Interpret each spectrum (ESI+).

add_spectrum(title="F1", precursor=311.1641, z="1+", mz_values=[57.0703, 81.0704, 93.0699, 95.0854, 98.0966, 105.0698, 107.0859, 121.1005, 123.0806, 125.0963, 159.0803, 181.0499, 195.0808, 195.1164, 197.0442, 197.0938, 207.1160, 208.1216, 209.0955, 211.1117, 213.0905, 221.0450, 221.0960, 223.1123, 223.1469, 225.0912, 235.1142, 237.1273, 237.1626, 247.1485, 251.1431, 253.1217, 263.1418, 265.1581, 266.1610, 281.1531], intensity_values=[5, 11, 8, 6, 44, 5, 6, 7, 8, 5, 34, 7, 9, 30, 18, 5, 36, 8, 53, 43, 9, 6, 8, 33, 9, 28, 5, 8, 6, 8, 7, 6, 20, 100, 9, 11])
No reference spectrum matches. Formula: undetermined. By mass alone: 159.0803 C11H11O+, 125.0963 C8H13O+, 123.0806 C8H11O+, 107.0859 C8H11+, 105.0698 C8H9+, 98.0966 C6H12N+, 95.0854 C7H11+, 93.0699 C7H9+, 81.0704 C6H9+. Retention 219 s.

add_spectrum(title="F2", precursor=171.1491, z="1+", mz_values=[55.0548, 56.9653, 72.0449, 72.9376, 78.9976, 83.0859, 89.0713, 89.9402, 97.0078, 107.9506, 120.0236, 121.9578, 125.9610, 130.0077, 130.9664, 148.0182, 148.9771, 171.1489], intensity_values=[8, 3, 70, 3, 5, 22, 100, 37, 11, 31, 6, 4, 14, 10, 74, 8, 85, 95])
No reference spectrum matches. Formula: undetermined. By mass alone: 89.0713 C3H9N2O+, 83.0859 C6H11+, 72.0449 C3H6NO+, 55.0548 C4H7+. Retention 221 s.

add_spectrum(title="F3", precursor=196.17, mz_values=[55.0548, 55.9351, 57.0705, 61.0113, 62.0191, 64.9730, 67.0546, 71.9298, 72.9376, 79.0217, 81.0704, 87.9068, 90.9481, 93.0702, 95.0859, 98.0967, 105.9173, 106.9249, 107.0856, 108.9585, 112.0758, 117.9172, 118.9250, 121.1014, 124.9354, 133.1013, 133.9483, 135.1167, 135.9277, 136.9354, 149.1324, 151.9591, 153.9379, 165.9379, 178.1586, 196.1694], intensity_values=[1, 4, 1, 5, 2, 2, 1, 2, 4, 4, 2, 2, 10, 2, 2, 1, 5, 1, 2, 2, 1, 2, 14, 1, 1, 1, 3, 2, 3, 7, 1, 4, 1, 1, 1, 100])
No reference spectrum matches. Formula: undetermined. By mass alone: 149.1324 C11H17+, 135.1167 C10H15+, 112.0758 C6H10NO+, 107.0856 C8H11+, 95.0859 C7H11+, 93.0702 C7H9+, 81.0704 C6H9+, 57.0705 C4H9+, 55.0548 C4H7+. Retention 222 s.

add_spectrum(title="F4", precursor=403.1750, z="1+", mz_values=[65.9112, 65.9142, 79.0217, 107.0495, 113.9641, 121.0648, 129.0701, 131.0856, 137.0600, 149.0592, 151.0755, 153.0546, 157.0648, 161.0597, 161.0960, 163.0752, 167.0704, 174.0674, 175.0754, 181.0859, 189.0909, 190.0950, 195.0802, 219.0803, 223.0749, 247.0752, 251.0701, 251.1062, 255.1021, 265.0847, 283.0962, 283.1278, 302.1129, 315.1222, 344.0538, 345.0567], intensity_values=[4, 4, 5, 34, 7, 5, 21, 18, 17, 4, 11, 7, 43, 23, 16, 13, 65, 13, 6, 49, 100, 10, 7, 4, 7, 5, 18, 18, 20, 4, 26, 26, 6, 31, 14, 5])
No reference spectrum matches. Formula: undetermined. By mass alone: 161.0960 C11H13O+, 153.0546 C8H9O3+, 137.0600 C8H9O2+, 131.0856 C10H11+, 129.0701 C10H9+, 121.0648 C8H9O+, 107.0495 C7H7O+. Retention 216 s.

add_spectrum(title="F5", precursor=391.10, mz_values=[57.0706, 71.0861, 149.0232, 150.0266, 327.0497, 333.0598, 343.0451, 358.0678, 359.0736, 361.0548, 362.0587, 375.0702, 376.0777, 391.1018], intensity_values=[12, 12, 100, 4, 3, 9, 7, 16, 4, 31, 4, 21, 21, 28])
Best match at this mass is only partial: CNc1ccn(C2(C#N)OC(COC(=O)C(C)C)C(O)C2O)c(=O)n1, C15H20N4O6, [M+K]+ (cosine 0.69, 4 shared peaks). Formula: undetermined. By mass alone: 149.0232 C8H5O3+, 71.0861 C5H11+. Possible markers: 149.0232 (phthalate). Retention 221 s.

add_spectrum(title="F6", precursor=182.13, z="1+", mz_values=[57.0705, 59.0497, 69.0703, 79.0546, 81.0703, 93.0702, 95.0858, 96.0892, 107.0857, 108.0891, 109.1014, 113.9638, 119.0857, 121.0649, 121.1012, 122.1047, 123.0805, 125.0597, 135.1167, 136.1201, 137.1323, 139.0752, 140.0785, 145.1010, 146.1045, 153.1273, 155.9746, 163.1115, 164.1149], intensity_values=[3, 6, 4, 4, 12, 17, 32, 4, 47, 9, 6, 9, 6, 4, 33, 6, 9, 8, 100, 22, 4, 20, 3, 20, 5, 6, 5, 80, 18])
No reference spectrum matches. Formula: undetermined. By mass alone: 153.1273 C10H17O+, 135.1167 C10H15+, 125.0597 C7H9O2+, 123.0805 C8H11O+, 109.1014 C8H13+, 107.0857 C8H11+, 95.0858 C7H11+, 93.0702 C7H9+, 81.0703 C6H9+, 59.0497 C3H7O+. Retention 221 s.

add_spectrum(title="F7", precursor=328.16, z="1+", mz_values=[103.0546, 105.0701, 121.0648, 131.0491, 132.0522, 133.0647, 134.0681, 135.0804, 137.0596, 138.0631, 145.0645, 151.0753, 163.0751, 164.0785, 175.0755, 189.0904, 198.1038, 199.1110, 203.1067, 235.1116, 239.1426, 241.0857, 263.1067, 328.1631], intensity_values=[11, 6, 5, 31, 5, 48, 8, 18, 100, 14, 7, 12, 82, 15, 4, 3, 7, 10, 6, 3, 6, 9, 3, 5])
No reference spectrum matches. Formula: undetermined. By mass alone: 105.0701 C8H9+, 103.0546 C8H7+. Retention 214 s.

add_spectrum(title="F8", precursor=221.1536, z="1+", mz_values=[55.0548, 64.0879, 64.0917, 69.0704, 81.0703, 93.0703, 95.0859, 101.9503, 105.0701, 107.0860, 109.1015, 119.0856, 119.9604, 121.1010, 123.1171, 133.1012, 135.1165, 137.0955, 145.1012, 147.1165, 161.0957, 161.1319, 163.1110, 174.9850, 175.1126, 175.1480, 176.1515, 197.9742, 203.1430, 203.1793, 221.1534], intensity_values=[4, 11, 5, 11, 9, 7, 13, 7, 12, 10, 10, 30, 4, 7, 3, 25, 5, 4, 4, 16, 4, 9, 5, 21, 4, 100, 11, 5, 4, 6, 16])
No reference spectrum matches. Formula: undetermined. By mass alone: 147.1165 C11H15+, 133.1012 C10H13+, 119.0856 C9H11+, 109.1015 C8H13+, 107.0860 C8H11+, 105.0701 C8H9+, 95.0859 C7H11+, 93.0703 C7H9+, 81.0703 C6H9+, 69.0704 C5H9+. Retention 221 s.

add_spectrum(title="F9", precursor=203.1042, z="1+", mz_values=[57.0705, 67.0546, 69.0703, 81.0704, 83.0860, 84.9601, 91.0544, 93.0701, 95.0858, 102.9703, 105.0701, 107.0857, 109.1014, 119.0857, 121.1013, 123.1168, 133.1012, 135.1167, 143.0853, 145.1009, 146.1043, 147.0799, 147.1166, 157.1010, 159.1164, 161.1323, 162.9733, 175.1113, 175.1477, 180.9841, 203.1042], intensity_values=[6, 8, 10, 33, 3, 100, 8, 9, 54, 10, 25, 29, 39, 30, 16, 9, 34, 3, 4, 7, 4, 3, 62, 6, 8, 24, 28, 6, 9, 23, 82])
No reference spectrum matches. Formula: undetermined. By mass alone: 147.1166 C11H15+, 133.1012 C10H13+, 123.1168 C9H15+, 119.0857 C9H11+, 109.1014 C8H13+, 107.0857 C8H11+, 105.0701 C8H9+, 95.0858 C7H11+, 93.0701 C7H9+, 91.0544 C7H7+, 81.0704 C6H9+, 69.0703 C5H9+, 67.0546 C5H7+, 57.0705 C4H9+. Retention 222 s.

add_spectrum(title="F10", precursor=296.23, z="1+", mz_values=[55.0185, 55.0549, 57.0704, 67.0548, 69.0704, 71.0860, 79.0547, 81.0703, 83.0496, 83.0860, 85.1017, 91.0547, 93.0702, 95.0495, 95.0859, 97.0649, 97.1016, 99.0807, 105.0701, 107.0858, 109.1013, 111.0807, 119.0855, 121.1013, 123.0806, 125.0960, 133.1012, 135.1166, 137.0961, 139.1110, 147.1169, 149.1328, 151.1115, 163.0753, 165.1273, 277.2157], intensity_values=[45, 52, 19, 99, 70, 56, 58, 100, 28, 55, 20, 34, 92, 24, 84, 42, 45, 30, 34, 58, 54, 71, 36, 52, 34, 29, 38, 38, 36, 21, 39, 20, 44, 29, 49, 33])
Ion C18H31O3+, likely [M+H]+ of C18H30O3; structure open. The selected precursor is its M+1 isotope peak. (p = 0.70). Retention 214 s.

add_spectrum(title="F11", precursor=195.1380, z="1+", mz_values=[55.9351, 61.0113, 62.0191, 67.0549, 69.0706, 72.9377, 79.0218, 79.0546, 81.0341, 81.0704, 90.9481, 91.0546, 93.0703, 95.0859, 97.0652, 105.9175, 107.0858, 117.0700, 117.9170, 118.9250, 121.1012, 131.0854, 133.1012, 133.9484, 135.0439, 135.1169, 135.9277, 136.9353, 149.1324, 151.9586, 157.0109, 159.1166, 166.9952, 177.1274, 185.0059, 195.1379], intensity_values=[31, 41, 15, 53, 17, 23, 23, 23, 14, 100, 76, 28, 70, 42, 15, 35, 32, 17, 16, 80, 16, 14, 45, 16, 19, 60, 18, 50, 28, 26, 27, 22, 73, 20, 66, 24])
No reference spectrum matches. Formula: undetermined. By mass alone: 149.1324 C11H17+, 135.1169 C10H15+, 133.1012 C10H13+, 107.0858 C8H11+, 97.0652 C6H9O+, 95.0859 C7H11+, 93.0703 C7H9+, 91.0546 C7H7+, 81.0704 C6H9+, 81.0341 C5H5O+, 79.0546 C6H7+, 67.0549 C5H7+. Possible markers: 91.0546 (benzyl or tropylium). Retention 217 s.

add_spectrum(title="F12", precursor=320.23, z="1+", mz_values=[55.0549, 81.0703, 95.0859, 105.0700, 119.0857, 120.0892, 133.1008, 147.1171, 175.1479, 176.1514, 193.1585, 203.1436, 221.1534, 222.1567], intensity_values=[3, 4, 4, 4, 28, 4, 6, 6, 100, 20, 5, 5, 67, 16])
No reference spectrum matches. Formula: undetermined. By mass alone: 119.0857 C9H11+. Retention 220 s.

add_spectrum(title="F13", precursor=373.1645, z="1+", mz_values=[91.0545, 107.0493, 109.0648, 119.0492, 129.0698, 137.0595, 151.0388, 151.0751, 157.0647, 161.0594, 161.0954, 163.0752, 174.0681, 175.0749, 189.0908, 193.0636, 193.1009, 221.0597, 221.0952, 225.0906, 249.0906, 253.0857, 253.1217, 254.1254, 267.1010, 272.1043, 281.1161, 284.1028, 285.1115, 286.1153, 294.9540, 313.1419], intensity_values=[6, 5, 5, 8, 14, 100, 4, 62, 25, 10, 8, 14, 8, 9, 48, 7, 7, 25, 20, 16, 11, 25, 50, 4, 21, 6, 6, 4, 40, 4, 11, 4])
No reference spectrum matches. Formula: undetermined. By mass alone: 129.0698 C10H9+, 107.0493 C7H7O+, 91.0545 C7H7+. Retention 219 s.

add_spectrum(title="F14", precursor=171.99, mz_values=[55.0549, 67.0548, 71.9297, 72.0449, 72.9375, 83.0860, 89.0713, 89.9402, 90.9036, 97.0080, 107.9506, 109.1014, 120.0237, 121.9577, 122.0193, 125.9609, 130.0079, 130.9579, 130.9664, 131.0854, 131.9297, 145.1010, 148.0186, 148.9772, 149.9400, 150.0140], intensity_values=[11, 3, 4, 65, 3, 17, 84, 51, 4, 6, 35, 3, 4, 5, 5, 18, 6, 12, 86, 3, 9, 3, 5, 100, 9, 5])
Likely inorganic or metal-containing ion. (p = 0.80). Retention 217 s.

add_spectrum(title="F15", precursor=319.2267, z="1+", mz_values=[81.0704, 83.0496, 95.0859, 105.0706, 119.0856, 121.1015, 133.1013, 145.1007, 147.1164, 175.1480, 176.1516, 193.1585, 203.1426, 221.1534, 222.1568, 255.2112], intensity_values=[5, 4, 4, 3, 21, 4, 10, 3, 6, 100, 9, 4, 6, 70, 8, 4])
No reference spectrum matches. Formula: undetermined. By mass alone: 133.1013 C10H13+, 119.0856 C9H11+. Retention 217 s.

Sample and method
Source: Euphorbiaceae
Instrument: Q-Exactive Plus
Study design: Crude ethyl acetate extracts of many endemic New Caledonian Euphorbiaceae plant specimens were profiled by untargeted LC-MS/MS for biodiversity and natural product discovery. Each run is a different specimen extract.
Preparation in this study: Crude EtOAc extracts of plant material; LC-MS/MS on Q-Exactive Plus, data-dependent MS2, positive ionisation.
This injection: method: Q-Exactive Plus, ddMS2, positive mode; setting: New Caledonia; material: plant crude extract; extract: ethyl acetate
Title: New Caledonian Euphorbiaceae part2
